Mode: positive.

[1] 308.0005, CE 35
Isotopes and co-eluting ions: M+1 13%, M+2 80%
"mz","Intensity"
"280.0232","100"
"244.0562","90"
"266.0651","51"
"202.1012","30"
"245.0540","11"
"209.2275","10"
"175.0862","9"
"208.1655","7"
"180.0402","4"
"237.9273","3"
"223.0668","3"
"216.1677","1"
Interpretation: Reads as inorganic or metal-containing ion. This scan alone may not settle the call. Confidence 0.78. RT 2 s.

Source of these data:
Species named by the depositors: Brassica oleracea var. capitata
Mass spectrometer: LTQ-FT (Thermo Fisher Scientific)
Sample: tissue: leaf; organism: Brassica oleracea var. capitata; cultivar: Satsukiou
Dataset: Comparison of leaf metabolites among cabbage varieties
